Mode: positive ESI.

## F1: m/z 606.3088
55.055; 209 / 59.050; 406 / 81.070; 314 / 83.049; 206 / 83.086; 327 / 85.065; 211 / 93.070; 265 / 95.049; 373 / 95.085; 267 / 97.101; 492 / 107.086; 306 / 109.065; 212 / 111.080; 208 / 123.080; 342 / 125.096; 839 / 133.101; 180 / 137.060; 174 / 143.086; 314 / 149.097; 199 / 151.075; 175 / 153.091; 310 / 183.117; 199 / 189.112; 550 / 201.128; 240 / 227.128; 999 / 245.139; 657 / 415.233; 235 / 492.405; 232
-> Fragments with one fitting formula: 149.097 C10H13O+, 143.086 C11H11+, 133.101 C10H13+, 107.086 C8H11+, 97.101 C7H13+, 95.085 C7H11+, 93.070 C7H9+, 83.086 C6H11+, 81.070 C6H9+, 59.050 C3H7O+, 55.055 C4H7+. Tentative formulas, best first: C28H48NO13+ 0.14. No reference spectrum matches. It comes off at 193 s.

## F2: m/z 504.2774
55.055; 82 C4H7+ / 81.070; 87 C6H9+ / 83.086; 105 C6H11+ / 93.070; 82 C7H9+ / 95.085; 66 C7H11+ / 97.101; 200 C7H13+ / 99.044; 69 C5H7O2+ / 107.086; 145 C8H11+ / 109.065; 62 C7H9O+ / 109.101; 86 C8H13+ / 119.085; 73 C9H11+ / 125.096; 379 C8H13O+ / 133.101; 158 C10H13+ / 135.081; 65 C9H11O+ / 151.112; 75 C10H15O+ / 153.091; 68 C9H13O2+ / 161.096; 139 C11H13O+ / 171.102; 95 C9H15O3+ / 179.107; 70 C11H15O2+ / 189.091; 68 C12H13O2+ / 189.112; 286 C9H17O4+ / 225.112; 75 C12H17O4+ / 227.128; 999 C12H19O4+ / 228.131; 123 / 245.138; 294 C12H21O5+ / 299.148; 217 C15H23O6+ / 469.243; 416 C24H37O9+ loss of H2O + NH3 / 470.246; 110
-> Ion C24H42NO10+, likely [M+NH4]+ of C24H38O10; structure open. This scan alone may not settle the call. It comes off at 193 s.

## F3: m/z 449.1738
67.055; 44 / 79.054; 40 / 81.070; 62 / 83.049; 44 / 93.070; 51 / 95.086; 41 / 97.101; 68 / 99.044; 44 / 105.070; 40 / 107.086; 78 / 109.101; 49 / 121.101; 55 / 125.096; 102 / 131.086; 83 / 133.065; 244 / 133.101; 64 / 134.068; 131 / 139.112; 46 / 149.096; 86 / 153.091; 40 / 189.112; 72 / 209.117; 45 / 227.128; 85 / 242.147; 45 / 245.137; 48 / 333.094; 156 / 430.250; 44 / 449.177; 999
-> Fragments with one fitting formula: 133.101 C10H13+, 131.086 C10H11+, 121.101 C9H13+, 109.101 C8H13+, 107.086 C8H11+, 105.070 C8H9+, 97.101 C7H13+, 95.086 C7H11+, 93.070 C7H9+, 81.070 C6H9+, 79.054 C6H7+, 67.055 C5H7+. Tentative formulas, best first: C22H29N2O6S+ 0.20. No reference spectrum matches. It comes off at 193 s.

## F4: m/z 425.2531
71.049; 90 C4H7O+ / 81.070; 127 C6H9+ / 83.049; 78 C5H7O+ / 83.086; 72 C6H11+ / 85.065; 65 C5H9O+ / 89.060; 107 C4H9O2+ / 93.070; 88 C7H9+ / 95.049; 74 C6H7O+ / 95.086; 148 C7H11+ / 97.065; 71 C6H9O+ / 99.044; 196 C5H7O2+ / 101.060; 104 C5H9O2+ / 102.091; 131 / 107.085; 124 C8H11+ / 109.065; 97 C7H9O+ / 109.101; 82 C8H13+ / 121.101; 68 C9H13+ / 123.080; 103 C8H11O+ / 125.096; 126 C8H13O+ / 135.081; 76 C9H11O+ / 137.096; 65 C9H13O+ / 153.091; 71 C9H13O2+ / 161.096; 66 C11H13O+ / 163.112; 86 C11H15O+ / 165.091; 76 C10H13O2+ / 183.102; 78 C10H15O3+ / 209.115; 176 C10H18NaO3+ / 425.254; 999 precursor
-> Ion formula probably C21H38NaO7+. This scan alone may not settle the call. It comes off at 193 s.

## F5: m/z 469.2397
81.070; 71 C6H9+ / 83.086; 46 C6H11+ / 85.065; 41 C5H9O+ / 89.060; 79 C4H9O2+ / 93.070; 68 C7H9+ / 95.086; 89 C7H11+ / 97.101; 77 C7H13+ / 99.044; 109 C5H7O2+ / 107.085; 82 C8H11+ / 109.065; 65 C7H9O+ / 109.101; 68 C8H13+ / 111.081; 47 C7H11O+ / 121.101; 51 C9H13+ / 123.080; 76 C8H11O+ / 125.096; 153 C8H13O+ / 127.075; 43 C7H11O2+ / 127.112; 42 C8H15O+ / 133.086; 56 C6H13O3+ / 133.101; 59 C10H13+ / 140.068; 79 / 149.096; 43 C10H13O+ / 153.091; 46 C9H13O2+ / 165.091; 61 C10H13O2+ / 183.102; 90 C10H15O3+ / 189.112; 54 C9H17O4+ / 209.116; 45 C12H17O3+ / 227.127; 71 C12H19O4+ / 469.241; 999 precursor
-> Ion formula probably C22H38NaO9+. It comes off at 194 s.

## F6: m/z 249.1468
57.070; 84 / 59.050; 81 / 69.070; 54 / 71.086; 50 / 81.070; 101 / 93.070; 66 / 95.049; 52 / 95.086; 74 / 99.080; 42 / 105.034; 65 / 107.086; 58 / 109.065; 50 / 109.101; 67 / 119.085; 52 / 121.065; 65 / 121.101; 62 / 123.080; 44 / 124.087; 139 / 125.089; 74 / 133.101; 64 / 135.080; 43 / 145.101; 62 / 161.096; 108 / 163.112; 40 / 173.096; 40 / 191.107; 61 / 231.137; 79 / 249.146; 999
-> Precursor loses H2O to 231.137. Fragments with one fitting formula: 145.101 C11H13+, 133.101 C10H13+, 121.101 C9H13+, 119.085 C9H11+, 109.101 C8H13+, 107.086 C8H11+, 95.086 C7H11+, 93.070 C7H9+, 81.070 C6H9+, 71.086 C5H11+, 69.070 C5H9+, 59.050 C3H7O+, 57.070 C4H9+. No formula scored well. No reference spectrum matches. It comes off at 195 s.

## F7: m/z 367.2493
57.034; 412 C3H5O+ / 59.050; 242 C3H7O+ / 67.055; 198 C5H7+ / 71.049; 283 C4H7O+ / 79.054; 186 C6H7+ / 81.070; 290 C6H9+ / 93.070; 279 C7H9+ / 95.049; 182 C6H7O+ / 95.086; 241 C7H11+ / 99.044; 999 C5H7O2+ / 99.080; 265 C6H11O+ / 105.070; 205 C8H9+ / 107.049; 209 C7H7O+ / 107.086; 335 C8H11+ / 109.065; 174 C7H9O+ / 109.101; 196 C8H13+ / 119.086; 250 C9H11+ / 121.101; 197 C9H13+ / 123.080; 183 C8H11O+ / 125.096; 228 C8H13O+ / 133.101; 271 C10H13+ / 135.080; 167 C9H11O+ / 137.096; 230 C9H13O+ / 149.096; 251 C10H13O+ / 165.091; 208 C10H13O2+ / 180.990; 541 / 275.200; 785 C18H27O2+ loss of C3H8O3 / 349.238; 187 C21H33O4+ loss of H2O
-> Tentatively the lipid MG 18:4;O (C21H34O5, [M+H]+). This scan alone may not settle the call. It comes off at 196 s.

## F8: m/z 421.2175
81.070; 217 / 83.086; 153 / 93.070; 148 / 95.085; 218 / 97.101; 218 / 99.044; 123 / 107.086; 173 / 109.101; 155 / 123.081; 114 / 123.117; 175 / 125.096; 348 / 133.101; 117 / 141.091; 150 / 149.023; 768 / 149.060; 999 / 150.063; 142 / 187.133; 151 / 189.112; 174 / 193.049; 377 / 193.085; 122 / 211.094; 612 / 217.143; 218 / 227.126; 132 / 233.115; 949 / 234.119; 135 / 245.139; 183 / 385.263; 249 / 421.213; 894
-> Fragments with one fitting formula: 133.101 C10H13+, 123.117 C9H15+, 109.101 C8H13+, 107.086 C8H11+, 97.101 C7H13+, 95.085 C7H11+, 93.070 C7H9+, 83.086 C6H11+, 81.070 C6H9+. No formula scored well. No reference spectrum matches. It comes off at 196 s.

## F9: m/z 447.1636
71.049; 27 / 81.070; 46 C6H9+ / 89.060; 186 C4H9O2+ / 93.070; 37 / 95.086; 34 / 97.101; 38 / 99.044; 65 C5H7O2+ / 105.033; 171 C7H5O+ / 107.086; 43 C8H11+ / 109.101; 30 / 123.081; 31 / 123.117; 60 C9H15+ / 125.096; 94 C8H13O+ / 133.065; 36 / 133.101; 42 C10H13+ / 149.023; 431 C8H5O3+ / 149.060; 999 C9H9O2+ / 149.096; 45 C10H13O+ / 150.027; 30 / 150.063; 84 / 151.112; 31 / 187.133; 46 C10H19O3+ / 189.112; 72 C9H17O4+ / 193.086; 148 C11H13O3+ / 227.128; 111 C12H19O4+ / 243.159; 67 / 245.138; 101 C12H21O5+ / 413.255; 58
-> Ion formula probably C23H27O9+. It comes off at 197 s.

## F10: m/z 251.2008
57.070; 525 C4H9+ / 67.055; 559 C5H7+ / 71.050; 456 C4H7O+ / 71.086; 479 C5H11+ / 81.070; 899 C6H9+ / 85.065; 483 C5H9O+ / 93.070; 816 C7H9+ / 95.085; 999 C7H11+ / 99.044; 528 C5H7O2+ / 99.080; 548 C6H11O+ / 105.070; 395 C8H9+ / 107.086; 634 C8H11+ / 109.065; 432 C7H9O+ / 109.101; 728 C8H13+ / 119.085; 443 C9H11+ / 121.065; 359 C8H9O+ / 121.101; 580 C9H13+ / 123.080; 401 C8H11O+ / 133.101; 929 C10H13+ / 135.080; 416 C9H11O+ / 145.101; 428 / 147.117; 436 C11H15+ / 175.112; 492 / 206.154; 974 / 224.201; 443 / 233.153; 584 / 233.189; 390 C16H25O+ loss of H2O / 251.201; 934 precursor
-> Ion C16H27O2+, likely [M+H]+ of C16H26O2; structure open. It comes off at 197 s.

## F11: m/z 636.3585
55.055; 68 C4H7+ / 67.055; 74 C5H7+ / 79.054; 83 C6H7+ / 81.070; 135 C6H9+ / 83.086; 159 C6H11+ / 93.070; 98 C7H9+ / 95.086; 188 C7H11+ / 97.101; 430 C7H13+ / 107.085; 164 C8H11+ / 121.101; 85 C9H13+ / 123.080; 206 C8H11O+ / 125.096; 716 C8H13O+ / 141.091; 68 C8H13O2+ / 149.096; 69 C10H13O+ / 151.075; 274 C9H11O2+ / 153.091; 94 C9H13O2+ / 171.101; 172 C9H15O3+ / 189.112; 488 C9H17O4+ / 213.111; 113 C11H17O4+ / 225.111; 99 C12H17O4+ / 227.128; 999 C12H19O4+ / 228.131; 111 / 245.137; 293 C12H21O5+ / 397.221; 88 C21H33O7+ / 413.217; 313 C21H33O8+ / 415.232; 315 C21H35O8+ / 416.238; 77 / 431.229; 97 C21H35O9+
-> Ion formula probably C30H54NO13+. It comes off at 197 s.

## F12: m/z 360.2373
55.055; 194 C4H7+ / 59.050; 184 C3H7O+ / 67.055; 152 C5H7+ / 81.070; 261 C6H9+ / 83.049; 231 C5H7O+ / 93.070; 209 C7H9+ / 95.049; 175 C6H7O+ / 95.086; 353 C7H11+ / 99.044; 190 C5H7O2+ / 99.080; 170 C6H11O+ / 105.033; 465 C7H5O+ / 107.085; 225 C8H11+ / 109.065; 200 C7H9O+ / 109.101; 291 C8H13+ / 121.101; 169 C9H13+ / 123.080; 216 C8H11O+ / 125.096; 350 C8H13O+ / 133.101; 176 C10H13+ / 137.096; 151 C9H13O+ / 149.024; 170 C8H5O3+ / 149.060; 999 C9H9O2+ / 151.112; 159 C10H15O+ / 153.091; 154 C9H13O2+ / 155.107; 263 C9H15O2+ / 163.075; 588 C10H11O2+ / 173.117; 173 C9H17O3+ / 183.102; 148 C10H15O3+ / 193.049; 641 C10H9O4+
-> Ion C18H34NO6+, likely [M+NH4]+ of C18H30O6; structure open. It comes off at 198 s.

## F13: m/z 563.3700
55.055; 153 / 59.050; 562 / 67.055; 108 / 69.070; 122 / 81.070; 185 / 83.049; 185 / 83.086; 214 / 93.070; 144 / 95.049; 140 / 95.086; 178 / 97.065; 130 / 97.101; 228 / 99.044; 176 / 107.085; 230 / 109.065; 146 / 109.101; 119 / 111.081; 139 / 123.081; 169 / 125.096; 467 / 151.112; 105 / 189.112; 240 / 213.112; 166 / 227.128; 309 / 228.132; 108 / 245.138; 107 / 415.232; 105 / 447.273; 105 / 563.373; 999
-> Fragments with one fitting formula: 151.112 C10H15O+, 109.101 C8H13+, 109.065 C7H9O+, 107.085 C8H11+, 97.101 C7H13+, 95.086 C7H11+, 93.070 C7H9+, 83.086 C6H11+, 81.070 C6H9+, 69.070 C5H9+, 67.055 C5H7+, 59.050 C3H7O+, 55.055 C4H7+. Tentative formulas, best first: C29H56O8P+ 0.31; C31H51N2O7+ 0.12; C36H51O5+ 0.08. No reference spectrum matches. It comes off at 198 s.

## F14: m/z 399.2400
55.055; 298 C4H7+ / 67.055; 411 C5H7+ / 71.049; 328 C4H7O+ / 81.070; 316 C6H9+ / 83.049; 235 C5H7O+ / 83.086; 265 C6H11+ / 85.065; 261 C5H9O+ / 93.070; 319 C7H9+ / 95.049; 269 C6H7O+ / 95.086; 475 C7H11+ / 97.101; 414 C7H13+ / 99.044; 999 C5H7O2+ / 107.086; 430 C8H11+ / 109.101; 667 C8H13+ / 111.080; 280 C7H11O+ / 121.101; 261 C9H13+ / 123.080; 286 C8H11O+ / 125.096; 652 C8H13O+ / 133.101; 316 C10H13+ / 153.091; 253 C9H13O2+ / 155.107; 270 C9H15O2+ / 179.107; 252 C11H15O2+ / 183.102; 267 C10H15O3+ / 189.113; 316 C9H17O4+ / 193.122; 345 C12H17O2+ / 209.117; 426 C12H17O3+ / 227.127; 274 C12H19O4+ / 399.236; 687 precursor
-> Ion formula probably C21H35O7+. It comes off at 198 s.

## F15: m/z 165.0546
83.061; 13 / 87.044; 12 / 105.034; 21 C7H5O+ loss of C2H4O2 / 106.037; 28 / 107.060; 12 / 121.028; 527 C7H5O2+ loss of C2H4O / 122.032; 41 / 123.080; 14 / 124.087; 185 / 125.071; 16 / 148.087; 15 / 165.055; 999 precursor
-> Ion formula probably C9H9O3+. It comes off at 199 s.

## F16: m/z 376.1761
81.070; 163 C6H9+ / 85.065; 130 C5H9O+ / 93.070; 180 C7H9+ / 95.086; 246 C7H11+ / 99.044; 183 C5H7O2+ / 99.080; 181 C6H11O+ / 107.086; 219 C8H11+ / 109.065; 125 C7H9O+ / 109.101; 173 C8H13+ / 119.086; 120 C9H11+ / 121.101; 136 C9H13+ / 123.080; 243 C8H11O+ / 125.060; 129 C7H9O2+ / 125.096; 267 C8H13O+ / 127.112; 126 C8H15O+ / 137.096; 143 C9H13O+ / 149.060; 332 C9H9O2+ / 149.096; 119 C10H13O+ / 155.107; 276 C9H15O2+ / 165.055; 148 C9H9O3+ / 165.091; 333 C10H13O2+ / 167.107; 266 C10H15O2+ / 183.102; 999 C10H15O3+ / 184.105; 131 / 195.101; 121 C11H15O3+ / 213.112; 177 C11H17O4+ / 218.154; 145 C14H20NO+ / 341.197; 242
-> Ion formula probably C20H26NO6+. This scan alone may not settle the call. It comes off at 200 s.

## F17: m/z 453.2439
81.070; 56 C6H9+ / 83.086; 51 C6H11+ / 89.060; 35 C4H9O2+ / 93.070; 63 C7H9+ / 95.086; 73 C7H11+ / 97.065; 32 C6H9O+ / 97.101; 92 C7H13+ / 99.044; 63 C5H7O2+ / 107.085; 81 C8H11+ / 109.101; 50 C8H13+ / 119.086; 37 C9H11+ / 121.101; 48 C9H13+ / 123.080; 38 C8H11O+ / 123.117; 39 C9H15+ / 125.096; 118 C8H13O+ / 133.101; 33 C10H13+ / 135.080; 33 C9H11O+ / 135.117; 87 C10H15+ / 140.068; 42 / 145.101; 59 C11H13+ / 163.112; 130 C11H15O+ / 183.102; 39 C10H15O3+ / 189.112; 66 C9H17O4+ / 209.115; 128 C10H18NaO3+ / 227.128; 203 C12H19O4+ / 228.132; 32 / 265.141; 53 C13H22NaO4+ / 453.246; 999 precursor
-> Ion formula probably C22H38NaO8+. This ion alone may not settle the call. It comes off at 200 s.

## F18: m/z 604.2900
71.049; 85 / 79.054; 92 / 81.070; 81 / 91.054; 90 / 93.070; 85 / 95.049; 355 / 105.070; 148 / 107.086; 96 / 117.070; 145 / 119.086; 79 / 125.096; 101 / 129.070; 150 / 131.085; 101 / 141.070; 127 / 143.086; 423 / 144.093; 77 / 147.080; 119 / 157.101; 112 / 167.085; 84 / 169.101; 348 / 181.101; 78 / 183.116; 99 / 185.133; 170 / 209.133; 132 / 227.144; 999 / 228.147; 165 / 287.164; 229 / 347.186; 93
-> Fragments with one fitting formula: 169.101 C13H13+, 157.101 C12H13+, 143.086 C11H11+, 141.070 C11H9+, 131.085 C10H11+, 129.070 C10H9+, 119.086 C9H11+, 117.070 C9H9+, 107.086 C8H11+, 105.070 C8H9+, 93.070 C7H9+, 91.054 C7H7+, 81.070 C6H9+, 79.054 C6H7+, 71.049 C4H7O+. Tentative formulas, best first: C35H42NO8+ 0.15. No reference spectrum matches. It comes off at 200 s.

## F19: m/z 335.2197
57.070; 21 C4H9+ / 67.055; 18 C5H7+ / 69.070; 17 C5H9+ / 71.049; 22 C4H7O+ / 81.070; 34 C6H9+ / 83.086; 17 C6H11+ / 85.065; 21 C5H9O+ / 93.070; 27 C7H9+ / 95.086; 43 C7H11+ / 97.065; 25 C6H9O+ / 99.044; 18 C5H7O2+ / 99.080; 22 C6H11O+ / 105.033; 18 C7H5O+ / 107.086; 25 C8H11+ / 109.101; 24 C8H13+ / 111.080; 23 C7H11O+ / 119.086; 24 C9H11+ / 121.101; 22 C9H13+ / 123.080; 29 C8H11O+ / 125.096; 30 C8H13O+ / 137.096; 29 C9H13O+ / 149.059; 17 C9H9O2+ / 165.091; 18 C10H13O2+ / 189.112; 18 C9H17O4+ / 201.112; 18 C10H17O4+ / 280.235; 27 / 317.209; 53 C18H30NaO3+ loss of H2O / 335.218; 999 precursor
-> Ion formula probably C18H32NaO4+. It comes off at 200 s.

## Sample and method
Source: Homo sapiens
Acquired on: Q Exactive
Extract: ethanol-water (9:1)
Method: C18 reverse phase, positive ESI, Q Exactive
Time: day 1
Material: oral cavity swab
MassIVE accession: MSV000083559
